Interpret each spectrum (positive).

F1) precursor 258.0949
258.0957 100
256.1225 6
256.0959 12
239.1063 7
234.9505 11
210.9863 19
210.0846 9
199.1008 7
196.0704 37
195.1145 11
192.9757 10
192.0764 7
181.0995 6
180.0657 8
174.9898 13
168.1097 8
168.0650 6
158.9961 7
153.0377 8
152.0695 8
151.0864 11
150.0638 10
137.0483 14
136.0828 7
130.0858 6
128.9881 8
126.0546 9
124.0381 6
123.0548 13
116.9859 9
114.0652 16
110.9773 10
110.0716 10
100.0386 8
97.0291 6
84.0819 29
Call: The ion is C9H17NNaO6+. Another ion of the same compound would help confirm this. RT 27 s.

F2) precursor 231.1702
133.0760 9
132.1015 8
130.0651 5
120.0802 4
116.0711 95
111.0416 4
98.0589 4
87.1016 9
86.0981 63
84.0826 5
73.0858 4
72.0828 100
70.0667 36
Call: The ion is C11H23N2O3+. This scan alone may not settle the call. Some main peaks are unassigned, so the spectrum may be mixed. RT 195 s.

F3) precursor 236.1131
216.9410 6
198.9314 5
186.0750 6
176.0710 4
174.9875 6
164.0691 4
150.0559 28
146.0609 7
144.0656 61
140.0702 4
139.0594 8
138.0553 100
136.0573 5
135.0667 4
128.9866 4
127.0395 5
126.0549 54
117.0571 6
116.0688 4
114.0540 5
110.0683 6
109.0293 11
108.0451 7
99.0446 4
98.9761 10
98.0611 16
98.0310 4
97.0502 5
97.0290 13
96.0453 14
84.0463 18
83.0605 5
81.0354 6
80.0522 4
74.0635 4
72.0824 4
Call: Fragment formulas: 144.0656 C6H10NO3+, 138.0553 C7H8NO2+. [M+H]+ of C9H17NO6; best candidate, uncertain: Methyl 2-acetamido-2-deoxy-glucopyranoside, COC1OC(CO)C(O)C(O)C1NC(C)=O. Likely class: Organooxygen compounds. Confidence 0.52. RT 31 s.
Possible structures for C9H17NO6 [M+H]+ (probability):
- 0.52 Methyl 2-acetamido-2-deoxy-glucopyranoside, COC1OC(CO)C(O)C(O)C1NC(C)=O
- 0.12 COC1C(O)C(CO)OC(O)C1NC(C)=O
- 0.36 something else

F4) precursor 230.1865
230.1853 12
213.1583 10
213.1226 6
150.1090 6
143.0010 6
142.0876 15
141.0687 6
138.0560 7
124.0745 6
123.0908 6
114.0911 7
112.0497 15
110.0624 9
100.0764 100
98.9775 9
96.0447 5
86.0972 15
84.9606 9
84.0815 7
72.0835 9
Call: Fragments: 100.0764 C5H10NO+, 86.0972 C5H12N+. Ion C11H24N3O2+, likely [M+H]+ of C11H23N3O2; structure open. Confidence 0.71. RT 35 s.

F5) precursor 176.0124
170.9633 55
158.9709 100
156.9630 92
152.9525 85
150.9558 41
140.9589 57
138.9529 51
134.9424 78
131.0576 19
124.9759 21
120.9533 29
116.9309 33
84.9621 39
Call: Likely inorganic or metal-containing ion. Confidence 0.80. RT 109 s.

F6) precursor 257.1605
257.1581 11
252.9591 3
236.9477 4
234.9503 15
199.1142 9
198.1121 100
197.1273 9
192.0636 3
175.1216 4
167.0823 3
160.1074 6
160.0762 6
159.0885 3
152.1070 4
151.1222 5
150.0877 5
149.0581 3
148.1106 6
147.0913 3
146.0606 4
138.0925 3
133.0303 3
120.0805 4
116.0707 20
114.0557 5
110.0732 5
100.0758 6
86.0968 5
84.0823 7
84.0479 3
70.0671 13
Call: Low-mass fragments fit 116.0707 C5H10NO2+, 100.0758 C5H10NO+. Ranked ion formulas (unconfirmed): C11H21N4O3+ 0.14. RT 187 s.

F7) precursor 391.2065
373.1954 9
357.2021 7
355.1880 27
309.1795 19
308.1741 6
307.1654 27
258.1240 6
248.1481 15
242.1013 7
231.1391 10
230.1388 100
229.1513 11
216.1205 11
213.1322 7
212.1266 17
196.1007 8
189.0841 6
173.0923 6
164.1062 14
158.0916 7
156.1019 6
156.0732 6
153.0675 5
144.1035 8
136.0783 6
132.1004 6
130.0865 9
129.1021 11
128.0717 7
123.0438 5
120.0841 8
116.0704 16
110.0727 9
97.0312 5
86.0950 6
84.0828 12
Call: Ion formula probably C17H31N2O8+. This scan alone may not settle the call. Confidence 0.66. RT 196 s.
Possible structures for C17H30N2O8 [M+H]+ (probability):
- 0.11 CC(C)CC(NCC(=O)C(O)C(O)C(O)CO)C(=O)N1CCCC1C(=O)O (in silico)
- 0.89 something else

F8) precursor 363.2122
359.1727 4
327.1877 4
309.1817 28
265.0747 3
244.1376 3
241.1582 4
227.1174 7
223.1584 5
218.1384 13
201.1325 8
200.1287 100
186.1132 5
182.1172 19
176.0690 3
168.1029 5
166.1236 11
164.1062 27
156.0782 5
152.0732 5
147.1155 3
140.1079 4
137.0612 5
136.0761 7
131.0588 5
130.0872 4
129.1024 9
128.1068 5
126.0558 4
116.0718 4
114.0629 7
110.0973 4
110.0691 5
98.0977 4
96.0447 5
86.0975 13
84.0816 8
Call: Precursor loses 3 H2O to 309.1817. Main product ions: 309.1817 C16H25N2O4+, 200.1287 C10H18NO3+, 164.1062 C10H14NO+. Ion formula probably C16H31N2O7+. Confidence 0.70. RT 195 s.
Possible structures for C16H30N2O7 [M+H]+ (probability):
- 0.17 CC(C)C(NC(=O)C(NCC1(O)OCCC(O)C1O)C(C)C)C(=O)O (in silico)
- 0.83 something else

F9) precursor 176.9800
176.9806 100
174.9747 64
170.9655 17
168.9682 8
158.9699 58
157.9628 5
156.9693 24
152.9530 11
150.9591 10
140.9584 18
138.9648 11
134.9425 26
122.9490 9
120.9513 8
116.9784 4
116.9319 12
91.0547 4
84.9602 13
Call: Likely inorganic or metal-containing ion. Confidence 0.80. RT 151 s.

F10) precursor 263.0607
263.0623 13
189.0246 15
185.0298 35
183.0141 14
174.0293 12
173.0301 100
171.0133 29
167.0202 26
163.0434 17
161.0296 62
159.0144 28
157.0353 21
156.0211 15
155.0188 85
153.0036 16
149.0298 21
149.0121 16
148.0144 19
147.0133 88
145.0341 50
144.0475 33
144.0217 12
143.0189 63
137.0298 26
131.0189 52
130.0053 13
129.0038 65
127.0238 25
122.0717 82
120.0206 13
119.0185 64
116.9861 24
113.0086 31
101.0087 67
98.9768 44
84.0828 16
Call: Precursor loses C5H8O4 to 131.0189, C6H10O5 to 101.0087. Low-mass fragments fit 122.0717 C6H8N3+. RT 20 s.

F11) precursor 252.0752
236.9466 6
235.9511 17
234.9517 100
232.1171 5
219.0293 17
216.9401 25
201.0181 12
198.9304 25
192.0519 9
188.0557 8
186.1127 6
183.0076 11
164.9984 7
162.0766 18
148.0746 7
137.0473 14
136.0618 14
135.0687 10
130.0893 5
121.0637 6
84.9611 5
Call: Low-mass fragments fit 162.0766 C6H12NO4+, 136.0618 C5H6N5+. RT 44 s.

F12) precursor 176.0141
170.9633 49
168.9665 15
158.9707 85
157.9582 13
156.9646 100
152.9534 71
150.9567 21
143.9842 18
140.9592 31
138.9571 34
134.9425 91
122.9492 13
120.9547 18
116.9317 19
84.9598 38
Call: Likely inorganic or metal-containing ion. Confidence 0.80. RT 142 s.

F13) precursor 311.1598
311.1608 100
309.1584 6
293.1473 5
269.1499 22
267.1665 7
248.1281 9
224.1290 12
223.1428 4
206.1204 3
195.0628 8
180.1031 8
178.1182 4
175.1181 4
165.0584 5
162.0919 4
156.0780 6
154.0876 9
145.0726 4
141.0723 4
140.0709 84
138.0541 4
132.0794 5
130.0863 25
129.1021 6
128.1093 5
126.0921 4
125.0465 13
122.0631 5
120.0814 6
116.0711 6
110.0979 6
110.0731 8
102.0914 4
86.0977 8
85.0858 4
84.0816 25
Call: Precursor loses C2H2O to 269.1499. Assigned ions: 140.0709 C7H10NO2+, 130.0863 C6H12NO2+, 84.0816 C5H10N+. Ion C15H23N2O5+, likely [M+H]+ of C15H22N2O5; structure open. Confidence 0.89. RT 194 s.
Possible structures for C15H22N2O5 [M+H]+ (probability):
- 0.07 COc1cn(CCCCC(NC(C)=O)C(=O)O)c(C)cc1=O (in silico)
- 0.03 CCc1c(O)c(=O)ccn1CCCCC(NC(C)=O)C(=O)O (in silico)
- 0.90 something else

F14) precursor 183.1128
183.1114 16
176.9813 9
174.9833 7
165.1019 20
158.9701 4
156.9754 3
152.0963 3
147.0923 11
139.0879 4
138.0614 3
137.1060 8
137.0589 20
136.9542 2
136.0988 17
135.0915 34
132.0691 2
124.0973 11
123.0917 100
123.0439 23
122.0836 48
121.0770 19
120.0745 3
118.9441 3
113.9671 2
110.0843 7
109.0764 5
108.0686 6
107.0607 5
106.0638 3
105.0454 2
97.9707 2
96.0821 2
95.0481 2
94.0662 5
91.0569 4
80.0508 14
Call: Precursor loses H2O to 165.1019, 2 H2O to 147.0923, C2H4O2 to 123.0917. Fragments: 137.0589 C8H9O2+, 135.0915 C8H11N2+, 123.0917 C7H11N2+, 123.0439 C7H7O2+. Ion C9H15N2O2+, likely [M+H]+ of C9H14N2O2; structure open. Likely class: Diazines. Confidence 0.89. RT 192 s.
Possible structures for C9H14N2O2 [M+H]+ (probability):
- 0.06 Cc1cnc(C)c(CC(O)CO)n1 (in silico)
- 0.04 Cc1cnc(CC(O)CO)c(C)n1 (in silico)
- 0.04 3-(5,6-dimethylpyrazin-2-yl)propane-1,2-diol, Cc1ncc(CC(O)CO)nc1C (in silico)
- 0.86 something else

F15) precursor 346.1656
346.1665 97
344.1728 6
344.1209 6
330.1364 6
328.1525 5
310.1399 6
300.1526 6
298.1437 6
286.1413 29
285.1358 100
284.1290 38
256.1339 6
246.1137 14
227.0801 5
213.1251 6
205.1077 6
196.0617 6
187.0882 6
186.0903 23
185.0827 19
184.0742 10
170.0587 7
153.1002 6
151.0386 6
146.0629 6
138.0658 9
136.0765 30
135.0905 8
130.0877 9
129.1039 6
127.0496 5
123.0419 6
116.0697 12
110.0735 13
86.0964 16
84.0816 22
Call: Low-mass fragments fit 138.0658 C6H8N3O+, 86.0964 C5H12N+. RT 195 s.

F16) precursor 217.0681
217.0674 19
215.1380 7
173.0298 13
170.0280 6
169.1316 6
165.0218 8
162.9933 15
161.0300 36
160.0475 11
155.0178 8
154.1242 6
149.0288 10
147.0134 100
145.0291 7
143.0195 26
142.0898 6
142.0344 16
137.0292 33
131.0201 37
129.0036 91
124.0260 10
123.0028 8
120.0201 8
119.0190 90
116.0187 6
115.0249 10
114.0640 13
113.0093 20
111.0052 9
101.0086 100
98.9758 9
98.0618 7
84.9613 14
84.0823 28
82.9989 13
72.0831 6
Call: Unassigned. RT 19 s.

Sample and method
Species: Mus musculus
MS platform: maXis
Preparation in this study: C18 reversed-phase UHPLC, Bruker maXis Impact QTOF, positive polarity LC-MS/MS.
Study design: Untargeted LC-MS/MS metabolomics of mouse samples from a study of type I and type II natural killer T cells in non-alcoholic steatohepatitis.
Method: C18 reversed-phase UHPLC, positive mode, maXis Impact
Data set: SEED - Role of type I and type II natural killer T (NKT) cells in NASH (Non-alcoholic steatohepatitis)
